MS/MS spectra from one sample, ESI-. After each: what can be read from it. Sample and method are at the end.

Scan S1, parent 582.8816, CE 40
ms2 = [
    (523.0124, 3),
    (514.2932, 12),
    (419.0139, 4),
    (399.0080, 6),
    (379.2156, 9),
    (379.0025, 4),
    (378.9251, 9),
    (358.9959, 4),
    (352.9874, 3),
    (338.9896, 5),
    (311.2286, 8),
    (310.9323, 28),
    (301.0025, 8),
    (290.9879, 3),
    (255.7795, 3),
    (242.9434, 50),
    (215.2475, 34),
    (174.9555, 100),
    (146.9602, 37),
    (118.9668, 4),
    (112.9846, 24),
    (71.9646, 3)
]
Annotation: Reads as inorganic or metal-containing ion. (p = 0.80) The spectrum may be mixed. tR 6.7 min.

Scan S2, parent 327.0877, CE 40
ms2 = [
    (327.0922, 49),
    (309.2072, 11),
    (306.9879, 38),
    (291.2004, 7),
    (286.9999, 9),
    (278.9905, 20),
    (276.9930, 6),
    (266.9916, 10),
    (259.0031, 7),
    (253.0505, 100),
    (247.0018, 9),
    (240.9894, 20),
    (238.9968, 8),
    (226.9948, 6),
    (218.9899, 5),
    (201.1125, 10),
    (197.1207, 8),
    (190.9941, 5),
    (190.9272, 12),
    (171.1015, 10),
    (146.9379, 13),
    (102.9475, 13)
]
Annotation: Best ion formula, uncertain: C18H15O6-. The spectrum may be mixed. tR 6.7 min.

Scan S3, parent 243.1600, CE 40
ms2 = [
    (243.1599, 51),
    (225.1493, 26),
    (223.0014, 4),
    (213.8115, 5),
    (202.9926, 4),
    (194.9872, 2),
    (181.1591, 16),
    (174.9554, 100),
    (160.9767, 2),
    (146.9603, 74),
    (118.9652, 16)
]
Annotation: Likely Brassylic acid, O=C(O)CCCCCCCCCCCC(=O)O or a close isomer (C13H24O4, [M-H]-). Some main peaks are unassigned, so the spectrum may be mixed. The spectrum may be mixed. tR 6.7 min.

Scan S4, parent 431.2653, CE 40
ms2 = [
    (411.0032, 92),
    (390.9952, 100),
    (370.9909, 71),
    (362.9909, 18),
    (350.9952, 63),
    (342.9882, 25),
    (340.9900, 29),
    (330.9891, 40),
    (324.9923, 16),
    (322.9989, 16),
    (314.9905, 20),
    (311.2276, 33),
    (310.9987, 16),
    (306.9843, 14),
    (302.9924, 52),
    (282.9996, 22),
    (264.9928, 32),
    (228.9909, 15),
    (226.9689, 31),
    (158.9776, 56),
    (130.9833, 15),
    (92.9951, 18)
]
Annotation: Best ion formula, uncertain: C22H39O8-. Some main peaks are unassigned, so the spectrum may be mixed. The spectrum may be mixed. tR 6.7 min.

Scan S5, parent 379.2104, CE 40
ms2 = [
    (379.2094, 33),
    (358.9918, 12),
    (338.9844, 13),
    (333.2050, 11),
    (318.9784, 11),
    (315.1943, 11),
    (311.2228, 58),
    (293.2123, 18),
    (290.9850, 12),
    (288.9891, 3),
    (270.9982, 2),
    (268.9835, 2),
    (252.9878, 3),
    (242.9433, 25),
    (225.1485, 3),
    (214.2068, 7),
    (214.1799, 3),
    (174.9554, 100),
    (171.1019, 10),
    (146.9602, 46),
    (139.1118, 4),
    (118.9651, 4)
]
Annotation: The ion is C19H32NaO6-. Another ion of the same compound would help confirm this. Some main peaks are unassigned, so the spectrum may be mixed. The spectrum may be mixed. tR 6.7 min.

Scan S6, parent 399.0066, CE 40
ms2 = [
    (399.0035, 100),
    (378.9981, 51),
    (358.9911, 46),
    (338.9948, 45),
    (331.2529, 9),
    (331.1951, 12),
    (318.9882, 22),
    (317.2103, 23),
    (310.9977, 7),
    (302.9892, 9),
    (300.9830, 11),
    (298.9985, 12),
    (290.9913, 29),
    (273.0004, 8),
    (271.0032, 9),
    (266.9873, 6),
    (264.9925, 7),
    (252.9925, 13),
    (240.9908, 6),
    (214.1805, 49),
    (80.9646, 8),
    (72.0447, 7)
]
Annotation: Neutral losses: HF to 378.9981. The spectrum may be mixed. tR 6.7 min.

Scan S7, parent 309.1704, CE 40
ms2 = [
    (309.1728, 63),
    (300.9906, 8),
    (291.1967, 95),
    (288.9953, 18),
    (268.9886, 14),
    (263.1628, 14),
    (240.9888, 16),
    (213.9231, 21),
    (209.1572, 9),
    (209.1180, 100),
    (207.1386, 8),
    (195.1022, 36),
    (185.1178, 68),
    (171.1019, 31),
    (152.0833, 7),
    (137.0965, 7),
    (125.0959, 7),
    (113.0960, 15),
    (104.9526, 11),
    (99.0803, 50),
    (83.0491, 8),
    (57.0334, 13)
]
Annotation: Best ion formula, uncertain: C17H25O5-. This scan alone may not settle the call. (p = 0.83) The spectrum may be mixed. tR 6.7 min.

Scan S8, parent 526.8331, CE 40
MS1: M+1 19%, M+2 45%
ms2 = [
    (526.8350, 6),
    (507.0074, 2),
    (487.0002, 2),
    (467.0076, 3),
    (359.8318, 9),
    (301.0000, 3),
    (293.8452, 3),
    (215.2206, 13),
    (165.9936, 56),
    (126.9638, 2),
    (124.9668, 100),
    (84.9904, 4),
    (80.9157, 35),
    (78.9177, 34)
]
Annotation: Reads as inorganic or metal-containing ion. (p = 0.80). tR 6.7 min.

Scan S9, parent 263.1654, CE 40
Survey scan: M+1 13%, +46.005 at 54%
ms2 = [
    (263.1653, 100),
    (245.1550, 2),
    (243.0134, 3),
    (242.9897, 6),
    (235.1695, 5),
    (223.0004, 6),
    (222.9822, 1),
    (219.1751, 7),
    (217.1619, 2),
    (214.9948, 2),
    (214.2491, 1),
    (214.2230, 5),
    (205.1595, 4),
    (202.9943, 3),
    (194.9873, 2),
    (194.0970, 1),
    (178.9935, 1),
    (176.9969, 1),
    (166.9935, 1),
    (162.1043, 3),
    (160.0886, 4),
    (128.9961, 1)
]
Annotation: Neutral losses: CO to 235.1695, CO2 to 219.1751. tR 6.7 min.

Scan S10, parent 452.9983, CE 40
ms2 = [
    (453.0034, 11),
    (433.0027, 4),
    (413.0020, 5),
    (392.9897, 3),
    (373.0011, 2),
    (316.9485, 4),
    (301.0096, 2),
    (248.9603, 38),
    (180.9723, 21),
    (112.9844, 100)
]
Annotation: Reads as inorganic or metal-containing ion. (p = 0.80) The spectrum may be mixed. tR 6.7 min.

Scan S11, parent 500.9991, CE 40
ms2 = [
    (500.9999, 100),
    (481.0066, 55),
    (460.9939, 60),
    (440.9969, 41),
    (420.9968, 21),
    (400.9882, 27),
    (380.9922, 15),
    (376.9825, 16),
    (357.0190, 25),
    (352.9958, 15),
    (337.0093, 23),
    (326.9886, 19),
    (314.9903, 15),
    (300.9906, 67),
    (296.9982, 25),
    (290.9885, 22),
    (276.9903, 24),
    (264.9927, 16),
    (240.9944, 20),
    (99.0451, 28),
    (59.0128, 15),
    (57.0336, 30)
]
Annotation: Unassigned. The spectrum may be mixed. tR 6.7 min.

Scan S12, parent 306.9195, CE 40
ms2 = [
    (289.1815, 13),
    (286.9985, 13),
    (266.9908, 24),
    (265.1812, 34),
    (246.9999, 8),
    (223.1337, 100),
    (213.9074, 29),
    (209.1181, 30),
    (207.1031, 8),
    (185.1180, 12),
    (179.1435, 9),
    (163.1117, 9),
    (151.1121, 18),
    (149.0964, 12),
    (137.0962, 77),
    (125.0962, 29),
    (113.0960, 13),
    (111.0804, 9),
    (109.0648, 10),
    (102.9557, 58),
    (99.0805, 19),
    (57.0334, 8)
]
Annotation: Reads as inorganic or metal-containing ion. This scan alone may not settle the call. (p = 0.78) The spectrum may be mixed. tR 6.8 min.

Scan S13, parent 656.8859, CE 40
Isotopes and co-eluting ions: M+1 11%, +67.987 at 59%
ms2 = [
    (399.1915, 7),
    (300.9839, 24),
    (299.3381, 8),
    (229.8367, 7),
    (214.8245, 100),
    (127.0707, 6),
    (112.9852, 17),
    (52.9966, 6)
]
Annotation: Reads as inorganic or metal-containing ion. (p = 0.65). tR 6.8 min.

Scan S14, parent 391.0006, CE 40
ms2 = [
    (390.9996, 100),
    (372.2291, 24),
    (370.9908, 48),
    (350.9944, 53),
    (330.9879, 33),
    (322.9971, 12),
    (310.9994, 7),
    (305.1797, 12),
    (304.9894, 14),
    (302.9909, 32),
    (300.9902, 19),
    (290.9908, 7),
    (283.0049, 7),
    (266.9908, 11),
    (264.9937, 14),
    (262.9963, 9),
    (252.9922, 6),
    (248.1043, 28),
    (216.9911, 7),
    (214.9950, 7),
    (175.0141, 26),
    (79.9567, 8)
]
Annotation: Reads as metal adduct ion. (p = 0.57) The spectrum may be mixed. tR 6.8 min.

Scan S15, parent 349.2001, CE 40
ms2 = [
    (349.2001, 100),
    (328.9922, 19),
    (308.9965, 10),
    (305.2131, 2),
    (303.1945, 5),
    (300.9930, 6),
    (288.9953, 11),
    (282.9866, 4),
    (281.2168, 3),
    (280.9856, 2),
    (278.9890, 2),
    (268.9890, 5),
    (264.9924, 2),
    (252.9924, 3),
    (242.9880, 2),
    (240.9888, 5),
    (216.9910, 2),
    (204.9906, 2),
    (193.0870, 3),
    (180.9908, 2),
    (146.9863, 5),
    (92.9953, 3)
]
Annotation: Best ion formula, uncertain: C20H29O5-. The spectrum may be mixed. tR 6.8 min.

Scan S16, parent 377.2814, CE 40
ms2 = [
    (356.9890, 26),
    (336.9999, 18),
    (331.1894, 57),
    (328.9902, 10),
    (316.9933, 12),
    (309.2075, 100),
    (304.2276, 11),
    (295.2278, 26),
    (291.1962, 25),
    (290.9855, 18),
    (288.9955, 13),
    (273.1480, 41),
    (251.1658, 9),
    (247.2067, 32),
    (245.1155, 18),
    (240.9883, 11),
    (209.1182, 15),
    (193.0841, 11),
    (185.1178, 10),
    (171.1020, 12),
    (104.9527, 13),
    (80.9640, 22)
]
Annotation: No confident match or formula. The spectrum may be mixed. tR 6.8 min.

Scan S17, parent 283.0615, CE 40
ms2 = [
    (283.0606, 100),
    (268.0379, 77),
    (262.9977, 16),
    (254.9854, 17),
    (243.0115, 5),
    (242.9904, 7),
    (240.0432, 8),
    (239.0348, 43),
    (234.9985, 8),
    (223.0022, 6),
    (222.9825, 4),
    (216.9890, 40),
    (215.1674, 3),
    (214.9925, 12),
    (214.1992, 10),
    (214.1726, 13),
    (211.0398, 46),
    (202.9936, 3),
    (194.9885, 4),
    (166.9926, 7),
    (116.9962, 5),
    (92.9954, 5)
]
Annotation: Ion C16H11O5-, likely [M-H]- of C16H12O5; structure open. The spectrum may be mixed. tR 6.8 min.

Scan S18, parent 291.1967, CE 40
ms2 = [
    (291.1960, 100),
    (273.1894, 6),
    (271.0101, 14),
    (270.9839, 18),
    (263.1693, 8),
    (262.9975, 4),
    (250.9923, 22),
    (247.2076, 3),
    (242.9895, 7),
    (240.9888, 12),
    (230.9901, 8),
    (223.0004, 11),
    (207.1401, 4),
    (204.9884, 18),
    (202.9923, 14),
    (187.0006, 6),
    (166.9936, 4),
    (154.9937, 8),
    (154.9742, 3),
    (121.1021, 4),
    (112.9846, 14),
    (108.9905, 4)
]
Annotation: The ion is C18H27O3-. Another ion of the same compound would help confirm this. The spectrum may be mixed. tR 6.8 min.

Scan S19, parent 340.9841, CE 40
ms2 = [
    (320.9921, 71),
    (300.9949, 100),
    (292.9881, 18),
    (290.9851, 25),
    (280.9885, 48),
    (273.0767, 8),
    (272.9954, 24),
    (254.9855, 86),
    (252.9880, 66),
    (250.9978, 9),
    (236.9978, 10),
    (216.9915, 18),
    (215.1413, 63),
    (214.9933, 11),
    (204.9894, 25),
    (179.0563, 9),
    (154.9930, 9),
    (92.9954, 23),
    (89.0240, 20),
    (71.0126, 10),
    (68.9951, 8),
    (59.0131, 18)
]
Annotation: No annotation. The spectrum may be mixed. tR 6.8 min.

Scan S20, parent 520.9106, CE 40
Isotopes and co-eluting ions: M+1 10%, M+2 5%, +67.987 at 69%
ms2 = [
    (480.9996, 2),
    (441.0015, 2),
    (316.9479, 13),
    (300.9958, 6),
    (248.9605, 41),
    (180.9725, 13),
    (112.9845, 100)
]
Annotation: Reads as inorganic or metal-containing ion. (p = 0.80). tR 6.8 min.

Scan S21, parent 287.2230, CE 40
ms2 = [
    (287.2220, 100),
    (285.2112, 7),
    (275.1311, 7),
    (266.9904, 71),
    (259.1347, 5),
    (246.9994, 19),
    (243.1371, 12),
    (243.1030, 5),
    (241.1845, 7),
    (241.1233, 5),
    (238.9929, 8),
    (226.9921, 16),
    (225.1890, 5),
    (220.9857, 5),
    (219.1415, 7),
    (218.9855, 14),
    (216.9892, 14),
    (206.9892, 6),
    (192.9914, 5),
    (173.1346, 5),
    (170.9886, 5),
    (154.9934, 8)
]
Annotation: Best ion formula, uncertain: C16H31O4-. The spectrum may be mixed. tR 6.8 min.

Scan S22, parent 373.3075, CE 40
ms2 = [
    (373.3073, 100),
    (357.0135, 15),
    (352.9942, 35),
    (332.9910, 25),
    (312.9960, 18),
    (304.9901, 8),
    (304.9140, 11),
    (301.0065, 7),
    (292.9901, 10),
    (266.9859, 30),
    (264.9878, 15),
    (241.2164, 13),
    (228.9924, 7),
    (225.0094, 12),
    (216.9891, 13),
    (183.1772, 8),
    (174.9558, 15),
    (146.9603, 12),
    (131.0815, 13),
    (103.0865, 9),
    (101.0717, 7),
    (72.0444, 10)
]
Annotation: Unassigned. The spectrum may be mixed. tR 6.8 min.

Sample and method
Source: Triticum aestivum
MS platform: Thermo Q Exactive HF-X Orbitrap
This injection: strain: Zhoumai 22; material: grain; extract: 80% methanol; method: negative polarity, C18; cultivar: ZM22; sample source: wheat grains
Project: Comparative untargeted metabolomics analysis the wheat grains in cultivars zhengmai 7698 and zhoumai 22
